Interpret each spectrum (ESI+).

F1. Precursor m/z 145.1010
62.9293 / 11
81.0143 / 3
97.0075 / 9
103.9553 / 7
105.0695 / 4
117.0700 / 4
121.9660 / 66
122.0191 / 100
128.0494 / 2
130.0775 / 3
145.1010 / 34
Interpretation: Ion formula probably C11H13+. Possibly formed in the source. Much of the strong signal is not assigned to this ion. It comes off at 5.8 min.

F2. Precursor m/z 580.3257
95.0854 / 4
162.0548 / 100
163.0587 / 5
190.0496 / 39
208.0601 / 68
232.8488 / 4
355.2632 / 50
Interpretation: Ranked ion formulas (unconfirmed): C34H46NO7+ (score 0.83, explains 89%). Assuming C34H46NO7+: peaks explained: 355.2632 C24H35O2+, 208.0601 C10H10NO4+, 190.0496 C10H8NO3+, 162.0548 C9H8NO2+, 95.0854 C7H11+. It comes off at 5.6 min.

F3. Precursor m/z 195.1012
58.0656 / 11
71.9521 / 18
72.9373 / 24
95.0490 / 74 C6H7O+ loss of C5H8O2
113.9636 / 100
121.0280 / 8 C7H5O2+ loss of C4H10O
123.0804 / 11 C8H11O+ loss of C3H4O2
130.9886 / 7
131.9741 / 47
135.0438 / 32 C8H7O2+ loss of C3H8O
136.0474 / 6
148.9766 / 6
149.0595 / 23 C9H9O2+ loss of C2H6O
167.0701 / 87 C9H11O3+ loss of C2H4
Interpretation: C11H15O3+; most likely C11H14O3 as [M+H]+. No structure assigned. Estimated probability 0.80. It comes off at 5.6 min.
Structure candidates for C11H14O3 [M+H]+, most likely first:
- Ethyl 4-ethoxybenzoate, CCOC(=O)c1ccc(OCC)cc1 44%
- not listed 56%

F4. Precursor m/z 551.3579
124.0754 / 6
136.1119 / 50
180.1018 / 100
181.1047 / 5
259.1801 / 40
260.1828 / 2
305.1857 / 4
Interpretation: Ranked ion formulas (unconfirmed): C32H47N4O4+ (score 0.12, explains 82%). Low-mass fragments fit 136.1119 C9H14N+, 124.0754 C7H10NO+. It comes off at 5.8 min.

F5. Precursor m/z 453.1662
81.0701 / 6 C6H9+
88.0393 / 19
95.0856 / 14 C7H11+
107.0849 / 12 C8H11+
119.0854 / 8 C9H11+
121.1009 / 5 C9H13+
135.1165 / 5 C10H15+
145.1012 / 5 C11H13+
173.1326 / 8 C13H17+
175.1486 / 7 C13H19+
187.1478 / 5 C14H19+
215.1784 / 4 C16H23+
367.2183 / 5
453.1673 / 100 C24H30KO6+ (precursor)
Interpretation: Ion formula probably C24H30KO6+. This scan alone may not settle the call. Estimated probability 0.81. It comes off at 5.5 min.

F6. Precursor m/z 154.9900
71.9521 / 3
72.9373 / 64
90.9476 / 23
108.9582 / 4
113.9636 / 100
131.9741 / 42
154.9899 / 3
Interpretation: Reads as inorganic or metal-containing ion. Estimated probability 0.80. It comes off at 5.5 min.

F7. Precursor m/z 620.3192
75.9173 / 2
94.9290 / 3
134.1472 / 3
162.1128 / 5 C7H16NO3+
230.0421 / 100 C5H13NO7P+
413.2643 / 11 C19H42O7P+
550.7588 / 3
620.3182 / 15 C29H51NO11P+ (precursor)
Interpretation: Ion formula probably C29H51NO11P+. This ion alone may not settle the call. Estimated probability 0.56. It comes off at 5.6 min.

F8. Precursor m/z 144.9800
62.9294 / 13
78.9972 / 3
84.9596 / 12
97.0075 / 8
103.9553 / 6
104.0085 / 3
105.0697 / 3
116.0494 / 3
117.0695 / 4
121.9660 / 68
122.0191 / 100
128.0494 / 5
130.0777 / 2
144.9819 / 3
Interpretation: Reads as inorganic or metal-containing ion. Estimated probability 0.80. It comes off at 5.6 min.

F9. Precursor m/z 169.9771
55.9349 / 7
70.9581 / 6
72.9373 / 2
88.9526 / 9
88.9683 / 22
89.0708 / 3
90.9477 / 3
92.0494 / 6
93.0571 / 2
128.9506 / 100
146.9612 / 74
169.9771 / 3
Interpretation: Reads as inorganic or metal-containing ion. Estimated probability 0.80. It comes off at 5.6 min.

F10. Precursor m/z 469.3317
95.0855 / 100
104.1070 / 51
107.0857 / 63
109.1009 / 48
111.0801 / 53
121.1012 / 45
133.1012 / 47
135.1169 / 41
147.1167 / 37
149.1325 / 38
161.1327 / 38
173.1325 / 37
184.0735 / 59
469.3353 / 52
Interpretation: Low-mass fragments fit 173.1325 C13H17+, 161.1327 C12H17+, 149.1325 C11H17+, 147.1167 C11H15+, 135.1169 C10H15+, 133.1012 C10H13+, 121.1012 C9H13+, 111.0801 C7H11O+, 109.1009 C8H13+, 107.0857 C8H11+, 104.1070 C5H14NO+, 95.0855 C7H11+. Possible markers: 104.1070 (choline). It comes off at 5.7 min.

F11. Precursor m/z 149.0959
65.0389 / 4 C5H5+ loss of C5H8O
69.0701 / 4
79.0543 / 13 C6H7+ loss of C4H6O
81.0699 / 18 C6H9+ loss of C4H4O
91.0541 / 3
93.0698 / 42 C7H9+ loss of C3H4O
105.0698 / 11 C8H9+ loss of C2H4O
107.0855 / 31 C8H11+ loss of C2H2O
121.0282 / 91
121.0650 / 3
121.1011 / 33 C9H13+ loss of CO
130.0287 / 4
131.0853 / 4
149.0960 / 100 C10H13O+ (precursor)
Interpretation: Ion formula C10H13O+; adduct and structure open. Estimated probability 1.00. It comes off at 5.6 min.
Structure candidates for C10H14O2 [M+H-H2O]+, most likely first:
- Perillic acid, C=C(C)C1CC=C(C(=O)O)CC1 28%
- not listed 72%

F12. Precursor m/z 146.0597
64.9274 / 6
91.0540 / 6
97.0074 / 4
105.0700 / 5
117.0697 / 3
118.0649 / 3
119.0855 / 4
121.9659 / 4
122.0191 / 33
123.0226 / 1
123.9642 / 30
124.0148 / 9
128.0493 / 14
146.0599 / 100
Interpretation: Ion formula C9H8NO+; adduct and structure open. It comes off at 5.6 min.

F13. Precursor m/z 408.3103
75.0265 / 10
95.0854 / 11 C7H11+
107.0854 / 9 C8H11+
121.1011 / 8 C9H13+
133.1009 / 9 C10H13+
135.1165 / 10 C10H15+
147.1165 / 8 C11H15+
213.1634 / 9 C16H21+ loss of C8H21NO4
243.2105 / 36 C18H27+ loss of C6H15NO4
319.2414 / 10 C24H31+ loss of H11NO4
337.2519 / 45 C24H33O+ loss of H9NO3
355.2628 / 100 C24H35O2+ loss of 2 H2O + NH3
356.2663 / 12
373.2735 / 31 C24H37O3+ loss of H2O + NH3
Interpretation: Tentatively 7alpha-hydroxy-3-oxo-5beta-cholan-24-oate, CC(CCC(=O)O)C1CCC2C3C(O)CC4CC(=O)CCC4(C)C3CCC12C or a related isomer (C24H38O4, [M+NH4]+). Estimated probability 0.67. It comes off at 5.8 min.
Structure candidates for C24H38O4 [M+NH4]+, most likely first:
- Apocholic acid, CC(CCC(=O)O)C1CCC2=C3CCC4CC(O)CCC4(C)C3CC(O)C21C 30%
- 7alpha-hydroxy-3-oxo-5beta-cholan-24-oate, CC(CCC(=O)O)C1CCC2C3C(O)CC4CC(=O)CCC4(C)C3CCC12C 12%
- not listed 58%

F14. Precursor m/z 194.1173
58.0655 / 19 C3H8N+ loss of C8H8O2
71.9520 / 15
95.0490 / 42 C6H7O+ loss of C5H9NO
111.9683 / 12
112.9664 / 4
112.9786 / 6
123.0800 / 5 C8H11O+ loss of C3H5NO
129.9790 / 7
130.9888 / 7
135.0438 / 71 C8H7O2+ loss of C3H9N
148.9768 / 4
149.0597 / 14 C9H9O2+ loss of C2H7N
167.0701 / 49
194.1173 / 100 C11H16NO2+ (precursor)
Interpretation: C11H16NO2+; most likely C11H15NO2 as [M+H]+. No structure assigned. Estimated probability 0.71. It comes off at 5.6 min.

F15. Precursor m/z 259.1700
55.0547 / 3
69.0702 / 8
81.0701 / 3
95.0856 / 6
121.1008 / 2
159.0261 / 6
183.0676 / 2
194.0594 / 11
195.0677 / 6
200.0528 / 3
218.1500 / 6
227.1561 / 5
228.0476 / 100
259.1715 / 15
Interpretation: Ion formula probably C17H23O2+. This scan alone may not settle the call. Much of the strong signal is not assigned to this ion. It comes off at 5.6 min.

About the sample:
Organism or sample type: Mus musculus
Instrument: Q Exactive
Sample: latitude and longitude as deposited: 42.06 N, 87.67 W; strain: C57BL/6N; material: stool; sleep: sleep deprivation; time: surgery; method: C18 reverse phase, positive mode, Q Exactive; extract: methanol-water (1:1); treatment: BBS (control)
Study: ONR Primary - Stool
Tags: sleep, GNPS, ONR, Stool, Metabolomics
Repository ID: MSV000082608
